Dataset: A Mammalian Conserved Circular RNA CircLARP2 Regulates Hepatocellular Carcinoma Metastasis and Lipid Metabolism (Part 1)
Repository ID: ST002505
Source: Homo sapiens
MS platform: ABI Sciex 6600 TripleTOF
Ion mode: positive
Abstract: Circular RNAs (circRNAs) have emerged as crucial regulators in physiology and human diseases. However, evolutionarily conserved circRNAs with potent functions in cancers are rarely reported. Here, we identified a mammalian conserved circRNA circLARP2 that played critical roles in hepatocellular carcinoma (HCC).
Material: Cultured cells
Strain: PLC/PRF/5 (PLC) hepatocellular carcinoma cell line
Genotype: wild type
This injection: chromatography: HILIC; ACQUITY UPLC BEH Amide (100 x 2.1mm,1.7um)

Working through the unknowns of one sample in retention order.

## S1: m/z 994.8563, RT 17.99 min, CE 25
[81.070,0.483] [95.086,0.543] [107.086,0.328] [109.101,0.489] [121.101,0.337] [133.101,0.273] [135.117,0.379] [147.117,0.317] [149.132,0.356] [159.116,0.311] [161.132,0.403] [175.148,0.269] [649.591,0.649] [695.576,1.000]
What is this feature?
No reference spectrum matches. No confident formula. Low-mass fragments fit 161.132 C12H17+, 149.132 C11H17+, 135.117 C10H15+, 121.101 C9H13+, 109.101 C8H13+, 107.086 C8H11+, 95.086 C7H11+, 81.070 C6H9+.

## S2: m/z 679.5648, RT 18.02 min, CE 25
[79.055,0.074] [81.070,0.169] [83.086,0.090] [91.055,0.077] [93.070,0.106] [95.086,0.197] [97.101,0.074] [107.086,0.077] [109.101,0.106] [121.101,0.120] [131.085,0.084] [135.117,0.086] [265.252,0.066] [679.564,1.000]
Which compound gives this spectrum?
Likely formula C45H76O5 ([M+H-H2O]+, ion C45H75O4+).

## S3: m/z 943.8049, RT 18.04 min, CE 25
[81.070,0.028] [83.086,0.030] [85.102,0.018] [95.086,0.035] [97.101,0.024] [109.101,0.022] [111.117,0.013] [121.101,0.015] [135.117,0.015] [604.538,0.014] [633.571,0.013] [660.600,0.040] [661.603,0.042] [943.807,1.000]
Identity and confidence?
Tentative composition C61H108NaO5+. This ion alone may not settle the call.

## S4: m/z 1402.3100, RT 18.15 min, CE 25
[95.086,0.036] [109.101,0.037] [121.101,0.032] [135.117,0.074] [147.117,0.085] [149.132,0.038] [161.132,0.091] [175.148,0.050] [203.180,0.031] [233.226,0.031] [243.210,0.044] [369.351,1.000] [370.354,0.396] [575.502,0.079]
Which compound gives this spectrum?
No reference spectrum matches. No confident formula. Low-mass fragments fit 161.132 C12H17+, 147.117 C11H15+, 135.117 C10H15+.

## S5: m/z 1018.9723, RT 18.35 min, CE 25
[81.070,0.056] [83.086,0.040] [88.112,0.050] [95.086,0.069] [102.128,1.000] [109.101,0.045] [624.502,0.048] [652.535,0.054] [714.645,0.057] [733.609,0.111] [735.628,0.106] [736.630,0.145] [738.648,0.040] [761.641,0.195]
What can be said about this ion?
Tentative composition C65H128NO6+. This spectrum alone may not be enough to confirm it.

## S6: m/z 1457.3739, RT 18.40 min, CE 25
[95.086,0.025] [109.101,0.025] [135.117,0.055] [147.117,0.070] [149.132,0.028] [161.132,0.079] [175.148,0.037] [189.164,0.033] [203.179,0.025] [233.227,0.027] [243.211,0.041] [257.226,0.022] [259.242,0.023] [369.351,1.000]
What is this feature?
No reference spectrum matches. No confident formula. Low-mass fragments fit 161.132 C12H17+, 147.117 C11H15+, 135.117 C10H15+.

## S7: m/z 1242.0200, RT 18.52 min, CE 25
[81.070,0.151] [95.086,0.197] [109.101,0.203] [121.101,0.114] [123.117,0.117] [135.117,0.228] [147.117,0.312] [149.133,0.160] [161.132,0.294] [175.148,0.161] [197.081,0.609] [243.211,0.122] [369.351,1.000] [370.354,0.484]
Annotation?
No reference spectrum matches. No confident formula. Low-mass fragments fit 161.132 C12H17+, 149.133 C11H17+, 147.117 C11H15+, 135.117 C10H15+, 123.117 C9H15+, 109.101 C8H13+, 95.086 C7H11+, 81.070 C6H9+.

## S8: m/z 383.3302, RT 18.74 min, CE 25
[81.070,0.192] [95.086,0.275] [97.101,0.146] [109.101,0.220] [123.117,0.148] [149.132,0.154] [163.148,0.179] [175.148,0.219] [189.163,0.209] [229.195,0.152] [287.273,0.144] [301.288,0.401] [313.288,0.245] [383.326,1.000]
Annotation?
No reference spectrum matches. No confident formula. Low-mass fragments fit 163.148 C12H19+, 149.132 C11H17+, 123.117 C9H15+, 109.101 C8H13+, 97.101 C7H13+, 95.086 C7H11+, 81.070 C6H9+. The spectrum may be mixed.

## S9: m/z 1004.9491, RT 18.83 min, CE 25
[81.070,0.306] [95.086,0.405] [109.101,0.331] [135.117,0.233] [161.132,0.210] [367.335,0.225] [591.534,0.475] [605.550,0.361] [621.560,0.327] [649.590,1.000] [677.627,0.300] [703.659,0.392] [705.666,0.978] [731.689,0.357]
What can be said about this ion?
Tentative composition C64H124NO6+. What was isolated is the M+2 isotope of that ion.

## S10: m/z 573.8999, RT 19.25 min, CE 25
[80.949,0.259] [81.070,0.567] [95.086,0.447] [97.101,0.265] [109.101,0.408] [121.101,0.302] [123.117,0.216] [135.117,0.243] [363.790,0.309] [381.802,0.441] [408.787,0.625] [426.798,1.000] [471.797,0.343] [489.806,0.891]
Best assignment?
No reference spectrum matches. No confident formula. Low-mass fragments fit 135.117 C10H15+, 123.117 C9H15+, 121.101 C9H13+, 109.101 C8H13+, 97.101 C7H13+, 95.086 C7H11+, 81.070 C6H9+.

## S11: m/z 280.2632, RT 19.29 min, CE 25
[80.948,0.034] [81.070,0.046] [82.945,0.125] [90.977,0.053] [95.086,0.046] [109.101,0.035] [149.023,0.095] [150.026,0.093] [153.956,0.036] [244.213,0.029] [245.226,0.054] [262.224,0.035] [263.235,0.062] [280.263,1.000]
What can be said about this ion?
Tentative composition C18H34NO+. This spectrum alone may not be enough to confirm it. The spectrum may be mixed.

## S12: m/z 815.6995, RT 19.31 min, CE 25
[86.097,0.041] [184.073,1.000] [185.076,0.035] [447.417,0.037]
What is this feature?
Likely formula C47H95N2O6P ([M+H]+, ion C47H96N2O6P+). Class: Sphingolipids.

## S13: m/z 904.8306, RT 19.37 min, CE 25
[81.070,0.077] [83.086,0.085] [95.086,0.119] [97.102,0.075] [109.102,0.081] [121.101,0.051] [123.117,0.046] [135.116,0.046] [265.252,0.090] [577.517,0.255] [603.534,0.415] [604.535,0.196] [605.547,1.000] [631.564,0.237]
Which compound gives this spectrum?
The ion is C57H110NO6+.

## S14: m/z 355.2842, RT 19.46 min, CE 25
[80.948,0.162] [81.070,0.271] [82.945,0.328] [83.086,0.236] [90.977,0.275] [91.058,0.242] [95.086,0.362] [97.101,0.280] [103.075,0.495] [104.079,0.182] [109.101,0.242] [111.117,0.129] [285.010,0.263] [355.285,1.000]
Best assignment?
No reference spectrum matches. No confident formula. Low-mass fragments fit 111.117 C8H15+, 109.101 C8H13+, 103.075 C5H11O2+, 97.101 C7H13+, 95.086 C7H11+, 83.086 C6H11+, 81.070 C6H9+.

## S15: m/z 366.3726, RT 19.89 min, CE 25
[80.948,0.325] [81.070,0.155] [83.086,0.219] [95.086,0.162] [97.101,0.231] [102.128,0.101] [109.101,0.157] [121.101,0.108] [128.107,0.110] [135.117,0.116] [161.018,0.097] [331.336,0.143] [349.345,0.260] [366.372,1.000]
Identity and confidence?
Tentative composition C24H48NO+.
